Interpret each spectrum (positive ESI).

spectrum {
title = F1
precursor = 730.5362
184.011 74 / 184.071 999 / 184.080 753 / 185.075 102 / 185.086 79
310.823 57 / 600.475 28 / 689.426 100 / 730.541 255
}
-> Ion formula C40H77NO8P+; adduct and structure open. A better scan would help confirm this. tR 3.9 min. Collision energy 20.

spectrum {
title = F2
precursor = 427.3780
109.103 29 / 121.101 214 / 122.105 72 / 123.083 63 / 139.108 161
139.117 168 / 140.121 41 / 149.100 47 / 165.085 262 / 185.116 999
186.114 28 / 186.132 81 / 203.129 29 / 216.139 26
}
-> Best ion formula, uncertain: C26H51O4+. This ion alone may not settle the call. tR 3.9 min. Collision energy 20.

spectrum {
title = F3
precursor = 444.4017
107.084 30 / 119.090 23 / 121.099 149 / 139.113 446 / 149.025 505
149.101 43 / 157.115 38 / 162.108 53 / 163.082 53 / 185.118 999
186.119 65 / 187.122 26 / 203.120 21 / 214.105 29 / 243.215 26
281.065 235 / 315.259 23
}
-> Likely formula C26H50O4 ([M+NH4]+, ion C26H54NO4+). A better scan would help confirm this. tR 3.9 min. Collision energy 20.
Annotated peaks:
m/z 185.118 C10H17O3+
m/z 139.113 C9H15O+
Chance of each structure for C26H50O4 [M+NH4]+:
bis (2ethylhexyl) sebacate, CCCCC(CC)COC(=O)CCCCCCCCC(=O)OCC(CC)CCCC: 6%
Dioctyl sebacate, CCCCCCCCOC(=O)CCCCCCCCC(=O)OCCCCCCCC: 5%
not listed: 89%

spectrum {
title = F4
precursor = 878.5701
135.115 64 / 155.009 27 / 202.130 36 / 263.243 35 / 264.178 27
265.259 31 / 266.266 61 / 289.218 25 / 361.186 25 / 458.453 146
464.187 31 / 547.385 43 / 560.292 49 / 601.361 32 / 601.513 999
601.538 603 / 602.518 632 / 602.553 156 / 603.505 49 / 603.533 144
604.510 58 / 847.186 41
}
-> Ion formula C45H85NO13P+; adduct and structure open. A better scan would help confirm this. tR 3.9 min. Collision energy 20.
Annotated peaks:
m/z 604.510 C34H71NO5P+
m/z 603.505 C38H67O5+
m/z 602.553 C39H72NO3+
m/z 602.518 C38H68NO4+
m/z 547.385 C29H55O9+

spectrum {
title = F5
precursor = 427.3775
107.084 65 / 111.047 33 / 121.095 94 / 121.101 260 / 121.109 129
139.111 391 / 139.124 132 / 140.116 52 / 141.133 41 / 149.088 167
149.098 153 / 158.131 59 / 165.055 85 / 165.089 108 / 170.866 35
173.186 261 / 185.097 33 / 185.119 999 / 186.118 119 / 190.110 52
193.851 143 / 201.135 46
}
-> Best ion formula, uncertain: C26H51O4+. tR 3.9 min. Collision energy 20.

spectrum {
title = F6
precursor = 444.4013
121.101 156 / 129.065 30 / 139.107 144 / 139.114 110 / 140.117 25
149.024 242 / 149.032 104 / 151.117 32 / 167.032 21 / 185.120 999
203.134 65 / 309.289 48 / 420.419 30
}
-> Ion formula C26H54NO4+; adduct and structure open. A better scan would help confirm this. tR 3.9 min. Collision energy 20.

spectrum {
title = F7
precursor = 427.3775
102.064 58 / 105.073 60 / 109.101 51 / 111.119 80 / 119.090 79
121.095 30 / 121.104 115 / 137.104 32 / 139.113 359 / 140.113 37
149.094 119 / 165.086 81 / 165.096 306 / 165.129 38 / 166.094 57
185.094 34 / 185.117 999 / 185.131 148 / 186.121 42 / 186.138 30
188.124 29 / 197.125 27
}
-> Best ion formula, uncertain: C26H51O4+. tR 3.9 min. Collision energy 20.

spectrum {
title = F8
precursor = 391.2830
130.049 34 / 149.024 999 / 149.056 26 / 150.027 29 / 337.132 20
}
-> Tentatively Diisooctyl phthalate, CC(C)CCCCCOC(=O)c1ccccc1C(=O)OCCCCCC(C)C or a related isomer (C24H38O4, [M+H]+). Likely class: Benzene and substituted derivatives. tR 3.9 min. Collision energy 20.
Annotated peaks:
m/z 149.024 C8H5O3+

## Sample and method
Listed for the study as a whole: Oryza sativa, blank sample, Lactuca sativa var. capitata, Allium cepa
Mass spectrometer: Waters Xevo G2 Q-Tof
Run details: organism: Oryza sativa; biomaterial provider: NARO Genebank; tissue: caryopsis; cultivar: Kinandang Patong; bio material: MAFF:JP248317
Dataset: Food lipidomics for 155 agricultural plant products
